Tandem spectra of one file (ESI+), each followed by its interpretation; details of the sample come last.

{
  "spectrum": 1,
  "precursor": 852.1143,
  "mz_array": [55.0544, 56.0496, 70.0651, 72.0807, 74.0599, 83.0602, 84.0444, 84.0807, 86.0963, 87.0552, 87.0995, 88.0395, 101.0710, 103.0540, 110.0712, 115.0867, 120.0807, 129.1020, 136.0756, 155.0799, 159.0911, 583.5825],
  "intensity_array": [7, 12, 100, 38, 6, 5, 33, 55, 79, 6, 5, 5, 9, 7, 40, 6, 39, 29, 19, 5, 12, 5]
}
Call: Low-mass fragments fit 159.0911 C10H11N2+, 115.0867 C5H11N2O+, 110.0712 C5H8N3+, 103.0540 C8H7+, 101.0710 C4H9N2O+, 88.0395 C3H6NO2+, 87.0552 C3H7N2O+, 86.0963 C5H12N+, 84.0807 C5H10N+, 84.0444 C4H6NO+, 74.0599 C3H8NO+, 72.0807 C4H10N+, 70.0651 C4H8N+, 56.0496 C3H6N+, 55.0544 C4H7+. Often a marker: 110.0712 (histidine immonium), 86.0963 (leucine or isoleucine immonium), 84.0807 (lysine or pipecolate immonium); isomers are possible. Retention 324 s.

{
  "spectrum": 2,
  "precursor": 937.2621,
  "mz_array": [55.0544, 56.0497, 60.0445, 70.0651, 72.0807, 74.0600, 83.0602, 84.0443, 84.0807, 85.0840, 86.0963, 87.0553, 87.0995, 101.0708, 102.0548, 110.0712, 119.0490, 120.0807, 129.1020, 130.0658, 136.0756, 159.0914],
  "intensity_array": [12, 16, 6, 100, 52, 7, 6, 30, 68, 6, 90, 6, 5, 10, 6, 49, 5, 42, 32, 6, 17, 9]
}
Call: Low-mass fragments fit 159.0914 C10H11N2+, 110.0712 C5H8N3+, 102.0548 C4H8NO2+, 101.0708 C4H9N2O+, 87.0553 C3H7N2O+, 86.0963 C5H12N+, 84.0807 C5H10N+, 84.0443 C4H6NO+, 83.0602 C4H7N2+, 74.0600 C3H8NO+, 72.0807 C4H10N+, 70.0651 C4H8N+, 60.0445 C2H6NO+, 56.0497 C3H6N+, 55.0544 C4H7+. Often a marker: 110.0712 (histidine immonium), 86.0963 (leucine or isoleucine immonium), 84.0807 (lysine or pipecolate immonium); isomers are possible. Retention 319 s.

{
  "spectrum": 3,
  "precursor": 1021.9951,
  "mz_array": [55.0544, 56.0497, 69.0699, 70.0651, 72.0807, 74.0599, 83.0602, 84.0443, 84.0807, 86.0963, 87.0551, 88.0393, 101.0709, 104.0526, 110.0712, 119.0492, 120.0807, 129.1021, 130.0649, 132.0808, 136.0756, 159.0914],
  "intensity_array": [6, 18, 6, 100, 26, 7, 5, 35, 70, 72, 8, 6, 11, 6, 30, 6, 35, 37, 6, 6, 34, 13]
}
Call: Low-mass fragments fit 159.0914 C10H11N2+, 132.0808 C9H10N+, 130.0649 C9H8N+, 110.0712 C5H8N3+, 101.0709 C4H9N2O+, 88.0393 C3H6NO2+, 87.0551 C3H7N2O+, 86.0963 C5H12N+, 84.0807 C5H10N+, 84.0443 C4H6NO+, 83.0602 C4H7N2+, 74.0599 C3H8NO+, 72.0807 C4H10N+, 70.0651 C4H8N+, 69.0699 C5H9+, 56.0497 C3H6N+, 55.0544 C4H7+. Often a marker: 110.0712 (histidine immonium), 86.0963 (leucine or isoleucine immonium), 84.0807 (lysine or pipecolate immonium); isomers are possible. Retention 322 s.

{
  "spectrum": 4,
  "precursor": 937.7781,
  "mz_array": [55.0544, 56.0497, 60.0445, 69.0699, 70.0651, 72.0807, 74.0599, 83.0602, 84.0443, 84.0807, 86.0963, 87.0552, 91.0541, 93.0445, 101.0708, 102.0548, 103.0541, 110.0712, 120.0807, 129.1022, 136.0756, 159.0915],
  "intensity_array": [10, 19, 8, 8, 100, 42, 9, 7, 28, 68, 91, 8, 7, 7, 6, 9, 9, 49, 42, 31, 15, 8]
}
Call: Low-mass fragments fit 159.0915 C10H11N2+, 110.0712 C5H8N3+, 103.0541 C8H7+, 102.0548 C4H8NO2+, 101.0708 C4H9N2O+, 93.0445 C5H5N2+, 91.0541 C7H7+, 87.0552 C3H7N2O+, 86.0963 C5H12N+, 84.0807 C5H10N+, 84.0443 C4H6NO+, 83.0602 C4H7N2+, 74.0599 C3H8NO+, 72.0807 C4H10N+, 70.0651 C4H8N+, 69.0699 C5H9+, 60.0445 C2H6NO+, 56.0497 C3H6N+, 55.0544 C4H7+. Often a marker: 110.0712 (histidine immonium), 86.0963 (leucine or isoleucine immonium), 84.0807 (lysine or pipecolate immonium); isomers are possible. Retention 319 s.

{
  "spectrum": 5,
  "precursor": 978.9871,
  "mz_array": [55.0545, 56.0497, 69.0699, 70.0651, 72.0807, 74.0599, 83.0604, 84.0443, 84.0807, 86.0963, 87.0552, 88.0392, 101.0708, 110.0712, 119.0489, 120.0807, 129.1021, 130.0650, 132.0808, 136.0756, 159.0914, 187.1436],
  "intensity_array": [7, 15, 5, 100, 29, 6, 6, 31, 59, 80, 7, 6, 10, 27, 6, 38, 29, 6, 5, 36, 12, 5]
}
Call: Low-mass fragments fit 159.0914 C10H11N2+, 132.0808 C9H10N+, 130.0650 C9H8N+, 110.0712 C5H8N3+, 101.0708 C4H9N2O+, 88.0392 C3H6NO2+, 87.0552 C3H7N2O+, 86.0963 C5H12N+, 84.0807 C5H10N+, 84.0443 C4H6NO+, 83.0604 C4H7N2+, 74.0599 C3H8NO+, 72.0807 C4H10N+, 70.0651 C4H8N+, 69.0699 C5H9+, 56.0497 C3H6N+, 55.0545 C4H7+. Often a marker: 110.0712 (histidine immonium), 86.0963 (leucine or isoleucine immonium), 84.0807 (lysine or pipecolate immonium); isomers are possible. Retention 318 s.

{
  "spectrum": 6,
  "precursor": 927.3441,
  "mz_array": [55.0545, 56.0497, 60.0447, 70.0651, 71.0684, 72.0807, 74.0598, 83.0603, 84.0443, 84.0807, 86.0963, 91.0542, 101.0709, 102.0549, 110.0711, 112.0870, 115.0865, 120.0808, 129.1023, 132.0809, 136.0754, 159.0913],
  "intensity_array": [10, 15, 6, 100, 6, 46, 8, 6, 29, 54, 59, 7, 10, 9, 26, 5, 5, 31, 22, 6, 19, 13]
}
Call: Low-mass fragments fit 159.0913 C10H11N2+, 132.0809 C9H10N+, 115.0865 C5H11N2O+, 112.0870 C5H10N3+, 110.0711 C5H8N3+, 102.0549 C4H8NO2+, 101.0709 C4H9N2O+, 91.0542 C7H7+, 86.0963 C5H12N+, 84.0807 C5H10N+, 84.0443 C4H6NO+, 83.0603 C4H7N2+, 74.0598 C3H8NO+, 72.0807 C4H10N+, 70.0651 C4H8N+, 60.0447 C2H6NO+, 56.0497 C3H6N+, 55.0545 C4H7+. Often a marker: 110.0711 (histidine immonium), 86.0963 (leucine or isoleucine immonium), 84.0807 (lysine or pipecolate immonium); isomers are possible. Retention 325 s.

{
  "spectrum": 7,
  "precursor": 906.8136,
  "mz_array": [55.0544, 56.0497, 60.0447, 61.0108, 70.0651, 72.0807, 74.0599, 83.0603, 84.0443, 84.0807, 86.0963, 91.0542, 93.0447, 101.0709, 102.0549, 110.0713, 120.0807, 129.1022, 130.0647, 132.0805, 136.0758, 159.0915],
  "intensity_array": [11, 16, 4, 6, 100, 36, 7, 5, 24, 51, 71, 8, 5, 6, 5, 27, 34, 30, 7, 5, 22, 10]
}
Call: Low-mass fragments fit 159.0915 C10H11N2+, 132.0805 C9H10N+, 130.0647 C9H8N+, 110.0713 C5H8N3+, 101.0709 C4H9N2O+, 93.0447 C5H5N2+, 91.0542 C7H7+, 86.0963 C5H12N+, 84.0807 C5H10N+, 84.0443 C4H6NO+, 74.0599 C3H8NO+, 72.0807 C4H10N+, 70.0651 C4H8N+, 56.0497 C3H6N+, 55.0544 C4H7+. Often a marker: 110.0713 (histidine immonium), 86.0963 (leucine or isoleucine immonium), 84.0807 (lysine or pipecolate immonium); isomers are possible. Retention 321 s.

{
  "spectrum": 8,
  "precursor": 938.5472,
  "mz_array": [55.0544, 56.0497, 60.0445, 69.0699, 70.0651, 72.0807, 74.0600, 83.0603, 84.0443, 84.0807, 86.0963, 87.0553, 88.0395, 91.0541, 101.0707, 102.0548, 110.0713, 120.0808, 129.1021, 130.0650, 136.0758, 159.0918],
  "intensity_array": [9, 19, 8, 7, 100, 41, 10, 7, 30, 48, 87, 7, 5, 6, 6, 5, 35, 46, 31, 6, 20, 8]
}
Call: Low-mass fragments fit 159.0918 C10H11N2+, 130.0650 C9H8N+, 110.0713 C5H8N3+, 102.0548 C4H8NO2+, 101.0707 C4H9N2O+, 91.0541 C7H7+, 88.0395 C3H6NO2+, 87.0553 C3H7N2O+, 86.0963 C5H12N+, 84.0807 C5H10N+, 84.0443 C4H6NO+, 83.0603 C4H7N2+, 74.0600 C3H8NO+, 72.0807 C4H10N+, 70.0651 C4H8N+, 69.0699 C5H9+, 60.0445 C2H6NO+, 56.0497 C3H6N+, 55.0544 C4H7+. Often a marker: 110.0713 (histidine immonium), 86.0963 (leucine or isoleucine immonium), 84.0807 (lysine or pipecolate immonium); isomers are possible. Retention 319 s.

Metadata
Species: Mus musculus
Instrument: Q Exactive
Sample metadata: extract: 70% methanol; material: liver
Study: BAAT knockout mouse metabolome
Keywords: Mouse, bile acid, BAAT
